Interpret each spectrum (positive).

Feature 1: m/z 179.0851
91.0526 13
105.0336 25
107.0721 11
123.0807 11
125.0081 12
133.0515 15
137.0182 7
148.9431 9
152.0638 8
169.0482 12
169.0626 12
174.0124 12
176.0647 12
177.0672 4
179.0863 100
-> Tentative composition C14H11+. This spectrum alone may not be enough to confirm it. RT 3.4 min.

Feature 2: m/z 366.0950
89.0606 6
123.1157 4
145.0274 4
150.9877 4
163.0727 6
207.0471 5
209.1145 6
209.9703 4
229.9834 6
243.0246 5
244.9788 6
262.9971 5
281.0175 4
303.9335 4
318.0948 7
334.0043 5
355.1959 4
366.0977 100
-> Ion formula C18H17NNaO6+; adduct and structure open. Another ion of the same compound would help confirm this. RT 3.2 min.

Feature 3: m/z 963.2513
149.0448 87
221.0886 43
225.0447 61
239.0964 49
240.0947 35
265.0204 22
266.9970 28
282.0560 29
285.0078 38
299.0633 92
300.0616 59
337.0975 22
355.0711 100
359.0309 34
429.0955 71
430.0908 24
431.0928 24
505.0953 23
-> Likely siloxane background ion. A better scan would help confirm this. Estimated probability 0.93. RT 9.7 min.

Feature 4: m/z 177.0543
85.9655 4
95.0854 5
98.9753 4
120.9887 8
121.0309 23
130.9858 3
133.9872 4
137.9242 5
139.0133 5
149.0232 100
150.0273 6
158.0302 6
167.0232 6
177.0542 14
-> Tentative composition C10H9O3+. This spectrum alone may not be enough to confirm it. Estimated probability 0.58. RT 4.0 min.
Structure candidates for C10H10O4 [M+H-H2O]+, most likely first: Monoethyl phthalate, CCOC(=O)c1ccccc1C(=O)O (0.32); other (0.68)
Peak formulas, by exact mass: 177.0542 C10H9O3+ precursor; 149.0232 C8H5O3+ (loss of C2H4)

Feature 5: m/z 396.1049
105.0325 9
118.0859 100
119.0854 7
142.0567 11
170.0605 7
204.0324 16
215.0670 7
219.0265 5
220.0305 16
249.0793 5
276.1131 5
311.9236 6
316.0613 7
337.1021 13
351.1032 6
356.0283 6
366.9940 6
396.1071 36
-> Fragments with one fitting formula: 119.0854 C9H11+, 118.0859 C5H12NO2+. RT 3.4 min.

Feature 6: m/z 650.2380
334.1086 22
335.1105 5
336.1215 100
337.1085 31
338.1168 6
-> Candidate ion formulas, none certain: C38H36NO9+, score 0.08. RT 4.4 min.

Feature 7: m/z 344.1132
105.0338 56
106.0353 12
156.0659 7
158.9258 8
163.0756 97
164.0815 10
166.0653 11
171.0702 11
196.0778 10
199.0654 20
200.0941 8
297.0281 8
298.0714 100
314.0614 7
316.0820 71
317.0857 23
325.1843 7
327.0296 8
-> Tentative composition C18H18NO6+. Estimated probability 0.54. RT 3.2 min.
Structure candidates for C18H17NO6 [M+H]+, most likely first: CCOC(=O)C1=C(N)Oc2c(oc(CO)cc2=O)C1c1ccccc1 (0.20); other (0.80)
Peak formulas, by exact mass: 316.0820 C16H14NO6+ (loss of C2H4); 298.0714 C16H12NO5+ (loss of C2H6O); 166.0653 C12H8N+; 163.0756 C10H11O2+; 156.0659 C7H10NO3+; 105.0338 C7H5O+

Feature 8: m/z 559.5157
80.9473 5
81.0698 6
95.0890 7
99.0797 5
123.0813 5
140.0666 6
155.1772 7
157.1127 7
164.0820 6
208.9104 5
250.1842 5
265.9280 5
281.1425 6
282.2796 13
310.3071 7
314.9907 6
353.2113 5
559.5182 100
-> Fragments with one fitting formula: 123.0813 C8H11O+, 81.0698 C6H9+. RT 8.6 min.

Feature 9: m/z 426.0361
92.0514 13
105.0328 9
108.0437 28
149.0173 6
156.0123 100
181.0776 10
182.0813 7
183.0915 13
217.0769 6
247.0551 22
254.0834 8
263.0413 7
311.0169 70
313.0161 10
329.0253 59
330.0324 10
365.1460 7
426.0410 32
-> Likely formula C15H15N5O4S3 ([M+H]+, ion C15H16N5O4S3+). A better scan would help confirm this. Estimated probability 0.76. RT 3.1 min.
Structure candidates for C15H15N5O4S3 [M+H]+, most likely first: Cc1nnc(NS(=O)(=O)c2ccc(NS(=O)(=O)c3ccc(N)cc3)cc2)s1 (in silico) (0.16); other (0.84)
Peak formulas, by exact mass: 426.0410 C15H16N5O4S3+ precursor; 330.0324 C10H12N5O4S2+ (loss of C5H4S); 329.0253 C10H11N5O4S2+•; 313.0161 C12H13N2O2S3+; 247.0551 C12H11N2O2S+; 182.0813 C9H12NO3+; 181.0776 C12H9N2+; 156.0123 C6H6NO2S+; 149.0173 C7H5N2S+; 108.0437 C6H6NO+; 105.0328 C7H5O+

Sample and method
Instrument: maXis
Run details: run type: pooled QC
Dataset: CMI - UVA Fecal Metabolomics 10.11.2018
MassIVE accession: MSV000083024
